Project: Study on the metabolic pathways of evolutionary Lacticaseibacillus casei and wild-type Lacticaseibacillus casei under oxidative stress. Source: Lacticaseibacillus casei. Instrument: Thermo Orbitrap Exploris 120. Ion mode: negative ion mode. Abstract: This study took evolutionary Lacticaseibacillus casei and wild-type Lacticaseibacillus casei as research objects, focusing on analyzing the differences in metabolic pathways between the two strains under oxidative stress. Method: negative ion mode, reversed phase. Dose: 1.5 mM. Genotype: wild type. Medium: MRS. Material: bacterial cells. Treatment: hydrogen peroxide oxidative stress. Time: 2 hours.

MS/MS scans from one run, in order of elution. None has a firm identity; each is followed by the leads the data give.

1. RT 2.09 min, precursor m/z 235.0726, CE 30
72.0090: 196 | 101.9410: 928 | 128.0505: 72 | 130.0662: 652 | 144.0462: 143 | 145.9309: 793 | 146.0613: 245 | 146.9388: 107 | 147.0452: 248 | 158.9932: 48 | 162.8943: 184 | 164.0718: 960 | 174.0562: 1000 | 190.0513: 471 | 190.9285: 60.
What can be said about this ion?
[M-H]- of C11H12N2O4; best candidate, uncertain: Formylkynurenine, NC(CC(=O)c1ccccc1NC=O)C(=O)O.
Structure candidates for C11H12N2O4 [M-H]-, most likely first: Formylkynurenine, NC(CC(=O)c1ccccc1NC=O)C(=O)O: 63%; NC(=O)C(=O)NC(Cc1ccccc1)C(=O)O (in silico): 4%; O=C(O)C(Cc1ccccc1)N1C=C(O)ON1: 3%; O=C(C=NO)NC(Cc1ccccc1)C(=O)O (in silico): 3%; not listed: 27%
Peaks: 190.0513 = C10H8NO3- loss of CH3NO; 174.0562 = C10H8NO2- loss of CH3NO2; 164.0718 = C9H10NO2- loss of C2HNO2; 147.0452 = C9H7O2- loss of C2H4N2O2; 146.0613 = C9H8NO- loss of C2H3NO3; 144.0462 = C9H6NO- loss of C2H5NO3; 130.0662 = C9H8N- loss of C2H3NO4; 128.0505 = C9H6N- loss of C2H5NO4; 72.0090 = C2H2NO2- loss of C9H9NO2

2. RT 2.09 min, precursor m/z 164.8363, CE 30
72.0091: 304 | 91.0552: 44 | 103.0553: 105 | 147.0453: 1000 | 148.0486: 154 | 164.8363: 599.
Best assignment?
No formula scored well. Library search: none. The spectrum may be mixed.

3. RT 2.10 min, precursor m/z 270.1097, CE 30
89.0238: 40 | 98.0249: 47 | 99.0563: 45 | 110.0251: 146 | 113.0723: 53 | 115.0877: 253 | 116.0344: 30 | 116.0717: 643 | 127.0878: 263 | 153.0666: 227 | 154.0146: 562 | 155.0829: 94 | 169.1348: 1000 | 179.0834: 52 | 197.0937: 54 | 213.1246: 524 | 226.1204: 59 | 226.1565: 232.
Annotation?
Tentative composition C11H16N3O5-. The spectrum may be mixed.
Peaks: 226.1204 = C10H16N3O3- loss of CO2; 197.0937 = C9H13N2O3- loss of C2H3NO2; 179.0834 = C9H11N2O2- loss of C2H5NO3; 155.0829 = C7H11N2O2- loss of C4H5NO3; 154.0146 = C6H4NO4- loss of C5H12N2O; 153.0666 = C7H9N2O2- loss of C4H7NO3; 127.0878 = C6H11N2O- loss of C5H5NO4; 116.0717 = C5H10NO2- loss of C6H6N2O3; 115.0877 = C5H11N2O- loss of C6H5NO4; 113.0723 = C5H9N2O- loss of C6H7NO4; 110.0251 = C5H4NO2- loss of C6H12N2O3; 99.0563 = C4H7N2O- loss of C7H9NO4; 98.0249 = C4H4NO2- loss of C7H12N2O3

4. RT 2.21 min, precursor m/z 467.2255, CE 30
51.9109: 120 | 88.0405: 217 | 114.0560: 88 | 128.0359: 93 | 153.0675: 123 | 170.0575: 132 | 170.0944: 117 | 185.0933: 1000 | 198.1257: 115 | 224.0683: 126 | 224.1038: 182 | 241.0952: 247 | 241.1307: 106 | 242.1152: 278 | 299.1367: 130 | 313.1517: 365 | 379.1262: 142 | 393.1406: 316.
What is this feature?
Likely CC(NC(=O)C1CCCN1C(=O)CNC(=O)C(C)NC(=O)C1CCCN1C(=O)CN)C(=O)O or a close isomer (C20H32N6O7, [M-H]-). The spectrum may be mixed.
Structure candidates for C20H32N6O7 [M-H]-, most likely first: CC(NC(=O)C1CCCN1C(=O)CNC(=O)C(C)NC(=O)C1CCCN1C(=O)CN)C(=O)O: 71%; not listed: 29%
Peaks: 393.1406 = C17H21N4O7- loss of C3H10N2; 379.1262 = C16H19N4O7- loss of C4H12N2; 313.1517 = C13H21N4O5- loss of C7H10N2O2; 299.1367 = C12H19N4O5- loss of C8H12N2O2; 242.1152 = C10H16N3O4-; 241.1307 = C10H17N4O3-; 241.0952 = C11H15NO5-•; 224.1038 = C10H14N3O3-; 224.0683 = C9H10N3O4-; 185.0933 = C8H13N2O3-; 170.0944 = C7H12N3O2-; 170.0575 = C6H8N3O3-; 153.0675 = C7H9N2O2-; 128.0359 = C5H6NO3-; 114.0560 = C5H8NO2-; 88.0405 = C3H6NO2-

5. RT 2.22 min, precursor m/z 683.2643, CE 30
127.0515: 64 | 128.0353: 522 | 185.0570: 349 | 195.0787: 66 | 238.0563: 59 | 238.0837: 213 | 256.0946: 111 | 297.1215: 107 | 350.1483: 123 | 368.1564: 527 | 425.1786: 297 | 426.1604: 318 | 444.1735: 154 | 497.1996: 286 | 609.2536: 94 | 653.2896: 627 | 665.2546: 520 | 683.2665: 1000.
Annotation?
Losses from the precursor: H2O to 665.2546. Fragments with one fitting formula: 128.0353 C5H6NO3-, 127.0515 C5H7N2O2-. No formula scored well. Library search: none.

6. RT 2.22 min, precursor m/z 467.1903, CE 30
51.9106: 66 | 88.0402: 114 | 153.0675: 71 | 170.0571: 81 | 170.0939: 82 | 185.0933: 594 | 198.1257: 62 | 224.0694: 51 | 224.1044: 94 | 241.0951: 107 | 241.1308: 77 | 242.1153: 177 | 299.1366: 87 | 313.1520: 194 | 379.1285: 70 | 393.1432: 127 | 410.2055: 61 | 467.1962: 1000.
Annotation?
Fragments with one fitting formula: 170.0939 C7H12N3O2-, 170.0571 C6H8N3O3-, 88.0402 C3H6NO2-. No formula scored well. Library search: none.

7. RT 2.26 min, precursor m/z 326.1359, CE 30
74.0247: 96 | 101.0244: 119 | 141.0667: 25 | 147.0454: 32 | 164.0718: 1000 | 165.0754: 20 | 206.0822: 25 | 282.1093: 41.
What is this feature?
Tentative formulas, best first: C14H20N3O6- 0.93. The first would be C14H21N3O6 as [M-H]-. Assuming C14H20N3O6-: main product ions: 282.1093 C12H16N3O5-, 164.0718 C9H10NO2-, 101.0244 C4H5O3-, 74.0247 C2H4NO2-. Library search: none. The spectrum may be mixed.

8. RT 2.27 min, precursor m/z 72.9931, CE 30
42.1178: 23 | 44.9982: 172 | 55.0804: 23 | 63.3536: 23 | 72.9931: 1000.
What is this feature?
Composition C2HO3-; not identified further. A better scan would help confirm this.
Structure candidates for C2H2O3 [M-H]-, most likely first: glyoxylate, O=CC(=O)O: 19%; not listed: 81%
Peaks: 72.9931 = C2HO3- precursor; 44.9982 = CHO2- loss of CO

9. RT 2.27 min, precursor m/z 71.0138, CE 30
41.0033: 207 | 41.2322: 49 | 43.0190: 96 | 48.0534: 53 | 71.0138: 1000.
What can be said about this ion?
Composition C3H3O2-; not identified further.
Peaks: 71.0138 = C3H3O2- precursor; 43.0190 = C2H3O- loss of CO; 41.0033 = C2HO- loss of CH2O

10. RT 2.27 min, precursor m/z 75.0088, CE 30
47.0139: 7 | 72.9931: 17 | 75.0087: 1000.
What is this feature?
Composition C2H3O3-; not identified further. Possibly formed in the source.

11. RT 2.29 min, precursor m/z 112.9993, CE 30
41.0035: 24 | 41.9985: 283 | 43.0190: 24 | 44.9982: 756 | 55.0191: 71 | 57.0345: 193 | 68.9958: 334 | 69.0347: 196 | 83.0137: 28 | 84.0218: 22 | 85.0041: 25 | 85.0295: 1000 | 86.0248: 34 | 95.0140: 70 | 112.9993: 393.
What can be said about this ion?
Likely formula C3H2N2O3 ([M-H]-, ion C3HN2O3-). The spectrum may be mixed.

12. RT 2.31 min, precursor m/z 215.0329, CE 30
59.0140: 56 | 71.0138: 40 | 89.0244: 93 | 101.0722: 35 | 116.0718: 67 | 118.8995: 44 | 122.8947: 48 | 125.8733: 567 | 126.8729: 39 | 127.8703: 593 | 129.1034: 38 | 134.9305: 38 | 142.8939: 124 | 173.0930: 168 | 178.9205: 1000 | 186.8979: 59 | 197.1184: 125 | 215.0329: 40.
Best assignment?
Likely inorganic or metal-containing ion.

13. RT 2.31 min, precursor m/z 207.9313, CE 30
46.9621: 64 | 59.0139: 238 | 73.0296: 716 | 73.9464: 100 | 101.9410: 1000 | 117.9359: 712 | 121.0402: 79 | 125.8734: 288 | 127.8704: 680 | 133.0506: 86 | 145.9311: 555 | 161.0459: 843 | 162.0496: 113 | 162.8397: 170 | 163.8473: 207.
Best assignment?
Likely inorganic or metal-containing ion.

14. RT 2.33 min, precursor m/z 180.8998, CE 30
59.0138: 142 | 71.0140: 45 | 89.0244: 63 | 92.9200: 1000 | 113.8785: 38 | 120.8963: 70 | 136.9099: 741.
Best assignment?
Likely inorganic or metal-containing ion. A better scan would help confirm this.

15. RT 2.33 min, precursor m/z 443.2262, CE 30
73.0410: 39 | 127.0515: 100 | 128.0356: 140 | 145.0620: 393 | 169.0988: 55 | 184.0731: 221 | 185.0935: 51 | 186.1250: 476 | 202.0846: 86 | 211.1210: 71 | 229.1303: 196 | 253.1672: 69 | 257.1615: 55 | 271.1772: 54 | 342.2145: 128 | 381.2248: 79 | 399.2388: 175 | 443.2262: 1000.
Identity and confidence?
[M-H]- of C18H32N6O7; a weak lead is CCC(C)C(NC(=O)CN)C(=O)NC(C)C(=O)NCC(=O)NC(CCC(N)=O)C(=O)O or something close to it.
Structure candidates for C18H32N6O7 [M-H]-, most likely first: CCC(C)C(NC(=O)CN)C(=O)NC(C)C(=O)NCC(=O)NC(CCC(N)=O)C(=O)O: 32%; CC(C)CC(NC(=O)CN)C(=O)NC(C)C(=O)NCC(=O)NC(CCC(N)=O)C(=O)O (in silico): 4%; not listed: 64%
Peaks: 443.2262 = C18H31N6O7- precursor; 381.2248 = C17H29N6O4- loss of CH2O3; 342.2145 = C15H28N5O4- loss of C3H3NO3; 271.1772 = C12H23N4O3- loss of C6H8N2O4; 257.1615 = C11H21N4O3- loss of C7H10N2O4; 253.1672 = C12H21N4O2- loss of C6H10N2O5; 229.1303 = C9H17N4O3-; 186.1250 = C8H16N3O2-; 185.0935 = C8H13N2O3-; 184.0731 = C7H10N3O3-; 169.0988 = C8H13N2O2-; 145.0620 = C5H9N2O3-; 128.0356 = C5H6NO3-; 127.0515 = C5H7N2O2-; 73.0410 = C2H5N2O-

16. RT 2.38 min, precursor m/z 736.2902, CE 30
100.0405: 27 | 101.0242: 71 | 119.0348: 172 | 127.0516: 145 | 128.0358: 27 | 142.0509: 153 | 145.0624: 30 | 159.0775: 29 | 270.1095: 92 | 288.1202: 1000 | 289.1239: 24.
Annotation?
[M-H]- of C29H47N5O17; a weak lead is (NAG)(DAM)-Aq, CC(=O)NC1C(OC2C(COC(C)=O)OC(O)C(NC(C)=O)C2OC(C)C(=O)NC(C)C(=O)NC(CCC(=O)O)C(N)=O)OC(CO)C(O)C1O or something close to it.
Structure candidates for C29H47N5O17 [M-H]-, most likely first: (NAG)(DAM)-Aq, CC(=O)NC1C(OC2C(COC(C)=O)OC(O)C(NC(C)=O)C2OC(C)C(=O)NC(C)C(=O)NC(CCC(=O)O)C(N)=O)OC(CO)C(O)C1O: 50%; CC(=O)NC1C(OC2C(COC(C)=O)OC(O)C(NC(C)=O)C2OC(C)C(=O)NC(C)C(=O)NC(CCC(N)=O)C(=O)O)OC(CO)C(O)C1O (in silico): 6%; not listed: 44%
Peaks: 288.1202 = C11H18N3O6-; 270.1095 = C11H16N3O5-; 142.0509 = C6H8NO3-; 127.0516 = C5H7N2O2-; 119.0348 = C4H7O4-; 101.0242 = C4H5O3-

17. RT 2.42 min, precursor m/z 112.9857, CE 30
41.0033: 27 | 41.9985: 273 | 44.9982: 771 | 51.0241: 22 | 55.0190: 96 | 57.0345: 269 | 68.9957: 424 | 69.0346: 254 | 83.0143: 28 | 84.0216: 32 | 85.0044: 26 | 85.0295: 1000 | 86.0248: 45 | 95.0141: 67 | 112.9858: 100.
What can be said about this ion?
Composition C2F3O2-; not identified further. Some main peaks are unassigned, so the spectrum may be mixed. The spectrum may be mixed.

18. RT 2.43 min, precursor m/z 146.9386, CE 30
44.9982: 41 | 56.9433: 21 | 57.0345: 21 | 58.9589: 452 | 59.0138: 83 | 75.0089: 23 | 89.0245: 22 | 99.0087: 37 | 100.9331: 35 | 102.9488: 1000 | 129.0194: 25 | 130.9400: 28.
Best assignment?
Probably not a sample metabolite as such: iron adduct ion, FeC2H3O4-.

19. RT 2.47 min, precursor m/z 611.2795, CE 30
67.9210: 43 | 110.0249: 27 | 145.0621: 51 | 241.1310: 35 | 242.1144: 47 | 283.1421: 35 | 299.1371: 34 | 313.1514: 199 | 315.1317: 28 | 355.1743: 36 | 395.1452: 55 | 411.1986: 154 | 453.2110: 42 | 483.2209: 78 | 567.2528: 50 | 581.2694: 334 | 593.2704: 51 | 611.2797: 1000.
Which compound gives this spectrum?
Likely formula C25H40N8O10 ([M-H]-, ion C25H39N8O10-).
Peaks: 611.2797 = C25H39N8O10- precursor; 593.2704 = C25H37N8O9- loss of H2O; 581.2694 = C24H37N8O9- loss of CH2O; 567.2528 = C23H35N8O9- loss of C2H4O; 483.2209 = C20H31N6O8- loss of C5H8N2O2; 453.2110 = C19H29N6O7- loss of C6H10N2O3; 395.1452 = C18H23N2O8-; 355.1743 = C14H23N6O5-; 313.1514 = C13H21N4O5-; 242.1144 = C10H16N3O4-; 241.1310 = C10H17N4O3-; 145.0621 = C5H9N2O3-; 110.0249 = C5H4NO2-

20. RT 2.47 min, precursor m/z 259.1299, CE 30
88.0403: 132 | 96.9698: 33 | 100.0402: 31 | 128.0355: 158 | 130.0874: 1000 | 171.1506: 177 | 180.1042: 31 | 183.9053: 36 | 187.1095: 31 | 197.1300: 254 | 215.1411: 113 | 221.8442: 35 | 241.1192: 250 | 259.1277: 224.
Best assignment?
[M-H]- of C11H20N2O5; a weak lead is Leu-Glu, CC(C)CC(N)C(=O)NC(CCC(=O)O)C(=O)O or something close to it.
Structure candidates for C11H20N2O5 [M-H]-, most likely first: Leu-Glu, CC(C)CC(N)C(=O)NC(CCC(=O)O)C(=O)O: 10%; Isoleucylglutamate, CCC(C)C(N)C(=O)NC(CCC(=O)O)C(=O)O: 7%; not listed: 83%
Peaks: 259.1277 = C11H19N2O5- precursor; 241.1192 = C11H17N2O4- loss of H2O; 215.1411 = C10H19N2O3- loss of CO2; 197.1300 = C10H17N2O2- loss of CH2O3; 171.1506 = C9H19N2O- loss of C2O4; 130.0874 = C6H12NO2- loss of C5H7NO3; 128.0355 = C5H6NO3- loss of C6H13NO2; 88.0403 = C3H6NO2- loss of C8H13NO3

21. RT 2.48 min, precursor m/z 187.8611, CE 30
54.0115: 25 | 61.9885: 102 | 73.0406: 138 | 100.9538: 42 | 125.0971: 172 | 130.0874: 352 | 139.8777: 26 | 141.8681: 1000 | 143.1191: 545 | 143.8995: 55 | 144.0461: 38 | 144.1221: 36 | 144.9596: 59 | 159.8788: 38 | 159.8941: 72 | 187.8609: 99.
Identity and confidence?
Likely inorganic or metal-containing ion. A better scan would help confirm this. The spectrum may be mixed.

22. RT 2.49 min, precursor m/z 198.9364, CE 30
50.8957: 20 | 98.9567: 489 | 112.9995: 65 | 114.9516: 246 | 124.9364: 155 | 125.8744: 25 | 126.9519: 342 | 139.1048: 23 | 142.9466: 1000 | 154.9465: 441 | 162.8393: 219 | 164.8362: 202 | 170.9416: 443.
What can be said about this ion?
Likely inorganic or metal-containing ion.

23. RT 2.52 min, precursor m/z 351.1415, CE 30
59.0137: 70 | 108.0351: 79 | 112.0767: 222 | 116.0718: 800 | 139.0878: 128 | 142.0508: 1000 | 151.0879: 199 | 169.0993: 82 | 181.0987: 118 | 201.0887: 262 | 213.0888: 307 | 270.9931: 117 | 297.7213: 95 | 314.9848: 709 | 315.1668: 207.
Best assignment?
Fragments with one fitting formula: 151.0879 C8H11N2O-, 142.0508 C6H8NO3-, 139.0878 C7H11N2O-, 116.0718 C5H10NO2-, 112.0767 C6H10NO-, 59.0137 C2H3O2-. No formula scored well. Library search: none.

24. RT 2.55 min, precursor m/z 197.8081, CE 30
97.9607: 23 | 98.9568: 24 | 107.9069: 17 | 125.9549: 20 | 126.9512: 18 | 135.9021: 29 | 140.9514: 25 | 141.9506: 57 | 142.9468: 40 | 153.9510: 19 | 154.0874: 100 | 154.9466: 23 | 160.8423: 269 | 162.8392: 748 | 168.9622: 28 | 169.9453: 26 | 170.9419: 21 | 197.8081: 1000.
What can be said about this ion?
Likely inorganic or metal-containing ion.

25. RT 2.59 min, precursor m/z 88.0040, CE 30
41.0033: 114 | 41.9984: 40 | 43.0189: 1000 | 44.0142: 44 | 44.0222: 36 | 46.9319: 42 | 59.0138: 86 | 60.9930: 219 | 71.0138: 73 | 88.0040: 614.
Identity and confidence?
Losses from the precursor: HCN to 60.9930. Fragments with one fitting formula: 41.0033 C2HO-. No formula scored well. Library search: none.
